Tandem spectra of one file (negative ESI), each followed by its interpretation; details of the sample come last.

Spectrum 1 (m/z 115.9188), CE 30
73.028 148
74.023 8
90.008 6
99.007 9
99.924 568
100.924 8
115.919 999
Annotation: Likely inorganic or metal-containing ion. This scan alone may not settle the call. Estimated probability 0.78. Observed at 680 s.

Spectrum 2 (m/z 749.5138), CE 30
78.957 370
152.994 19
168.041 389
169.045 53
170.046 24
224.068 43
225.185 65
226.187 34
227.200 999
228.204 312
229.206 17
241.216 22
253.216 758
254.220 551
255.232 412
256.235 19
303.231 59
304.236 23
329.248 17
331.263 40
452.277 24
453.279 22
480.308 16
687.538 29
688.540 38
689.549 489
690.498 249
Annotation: Probably PC 30:1, C38H74NO8P, as [M+HCOO]-. The selected precursor is its M+1 isotope peak. Estimated probability 0.89. Observed at 680 s.

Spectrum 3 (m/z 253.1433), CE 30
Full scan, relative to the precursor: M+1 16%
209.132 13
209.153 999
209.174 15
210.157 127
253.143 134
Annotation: Likely C=C1C(=O)OC(CCCCCCCC)C1C(=O)O (C14H22O4, [M-H]-). Estimated probability 0.81. Observed at 681 s.
Assigned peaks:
- 253.143 precursor
- 209.153 C13H21O2-
Candidates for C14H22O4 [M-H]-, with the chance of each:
- C=C1C(=O)OC(CCCCCCCC)C1C(=O)O (0.81)
- other (0.19)

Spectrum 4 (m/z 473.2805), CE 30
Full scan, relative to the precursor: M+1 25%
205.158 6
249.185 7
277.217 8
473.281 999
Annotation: Tentative composition C28H42O4P-. This scan alone may not settle the call. Observed at 681 s.

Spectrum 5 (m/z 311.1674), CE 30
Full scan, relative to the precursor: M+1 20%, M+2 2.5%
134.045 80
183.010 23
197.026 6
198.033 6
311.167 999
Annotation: Composition C17H27O3S-; not identified further. Observed at 682 s.

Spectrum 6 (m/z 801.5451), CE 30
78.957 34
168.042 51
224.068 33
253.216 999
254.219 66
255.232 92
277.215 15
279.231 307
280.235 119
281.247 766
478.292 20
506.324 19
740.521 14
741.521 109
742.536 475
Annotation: Lipid PC 34:3 (C42H78NO8P, [M+HCOO]-); chains and positions are not fixed. The selected precursor is its M+1 isotope peak. Estimated probability 0.91. Observed at 682 s.

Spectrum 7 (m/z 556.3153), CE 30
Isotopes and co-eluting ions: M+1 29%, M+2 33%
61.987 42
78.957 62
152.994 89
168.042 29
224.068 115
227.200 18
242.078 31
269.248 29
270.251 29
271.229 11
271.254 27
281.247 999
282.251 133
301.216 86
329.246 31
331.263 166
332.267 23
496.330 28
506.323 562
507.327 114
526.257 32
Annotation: A weak lead: LPC 18:1, C26H52NO7P, [M+Cl]-. Estimated probability 0.55. Observed at 682 s.
Assigned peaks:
- 301.216 C20H29O2-
- 281.247 C18H33O2-

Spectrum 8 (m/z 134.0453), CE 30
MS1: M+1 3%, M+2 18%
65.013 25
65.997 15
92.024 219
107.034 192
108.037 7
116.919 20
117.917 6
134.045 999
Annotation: Precursor loses HCN to 107.034. Observed at 683 s.

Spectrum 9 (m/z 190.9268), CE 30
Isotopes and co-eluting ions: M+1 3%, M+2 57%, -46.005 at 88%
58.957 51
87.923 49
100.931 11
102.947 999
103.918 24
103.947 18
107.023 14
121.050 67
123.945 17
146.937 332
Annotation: Likely inorganic or metal-containing ion. Estimated probability 0.80. Observed at 684 s.

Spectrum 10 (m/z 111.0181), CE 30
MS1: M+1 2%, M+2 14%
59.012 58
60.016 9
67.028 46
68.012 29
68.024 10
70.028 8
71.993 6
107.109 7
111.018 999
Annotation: Precursor loses HNCO to 68.012, CO2 to 67.028. Observed at 684 s.

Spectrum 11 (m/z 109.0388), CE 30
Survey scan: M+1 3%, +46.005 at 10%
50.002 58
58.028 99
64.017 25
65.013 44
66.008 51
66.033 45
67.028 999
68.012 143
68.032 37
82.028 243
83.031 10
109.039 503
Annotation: Precursor loses HCN to 82.028, C2H2O to 67.028. Observed at 685 s.

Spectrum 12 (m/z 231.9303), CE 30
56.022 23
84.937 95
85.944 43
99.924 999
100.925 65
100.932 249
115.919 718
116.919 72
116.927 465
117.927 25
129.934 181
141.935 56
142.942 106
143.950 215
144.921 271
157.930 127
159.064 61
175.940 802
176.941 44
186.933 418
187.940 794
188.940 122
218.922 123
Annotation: Likely inorganic or metal-containing ion. Estimated probability 0.80. Observed at 685 s.

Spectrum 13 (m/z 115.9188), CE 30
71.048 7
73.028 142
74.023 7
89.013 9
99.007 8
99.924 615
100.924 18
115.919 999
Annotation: Likely inorganic or metal-containing ion. This scan alone may not settle the call. Estimated probability 0.78. Observed at 686 s.

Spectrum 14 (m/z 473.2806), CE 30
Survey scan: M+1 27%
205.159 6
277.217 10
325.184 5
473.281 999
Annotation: Tentative composition C28H42O4P-. This scan alone may not settle the call. Observed at 687 s.

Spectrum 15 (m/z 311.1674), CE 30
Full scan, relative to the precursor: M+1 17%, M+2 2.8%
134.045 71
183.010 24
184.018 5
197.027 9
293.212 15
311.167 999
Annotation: Composition C17H27O3S-; not identified further. Observed at 688 s.

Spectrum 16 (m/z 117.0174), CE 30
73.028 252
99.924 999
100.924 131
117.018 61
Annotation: Likely inorganic or metal-containing ion. Estimated probability 0.80. The spectrum may be mixed. Observed at 688 s.

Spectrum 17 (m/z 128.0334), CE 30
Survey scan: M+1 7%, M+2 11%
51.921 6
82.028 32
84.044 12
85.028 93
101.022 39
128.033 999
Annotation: Precursor loses HCN to 101.022, HNCO to 85.028, CO2 to 84.044, CH2O2 to 82.028. Observed at 688 s.

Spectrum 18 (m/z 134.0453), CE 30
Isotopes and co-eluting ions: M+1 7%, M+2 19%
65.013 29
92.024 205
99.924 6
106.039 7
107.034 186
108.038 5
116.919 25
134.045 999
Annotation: Precursor loses HCN to 107.034. Observed at 689 s.

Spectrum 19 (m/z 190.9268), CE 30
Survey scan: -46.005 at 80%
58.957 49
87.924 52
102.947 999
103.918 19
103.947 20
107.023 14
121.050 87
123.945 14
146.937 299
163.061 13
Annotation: Likely inorganic or metal-containing ion. Estimated probability 0.80. Observed at 690 s.

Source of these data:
Sample origin: Homo sapiens
Preparation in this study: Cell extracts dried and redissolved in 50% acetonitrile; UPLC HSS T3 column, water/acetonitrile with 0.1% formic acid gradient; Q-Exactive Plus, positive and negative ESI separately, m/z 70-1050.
Run details: strain: RKO; method: negative mode, HSS T3 reversed phase; treatment: nicotinamide 10 mM for 6 h, then pyruvate deprivation; time: 72 h pyruvate deprivation; material: colorectal cancer cells; genotype: SIRT3 knockdown (shSIRT3)
Dataset: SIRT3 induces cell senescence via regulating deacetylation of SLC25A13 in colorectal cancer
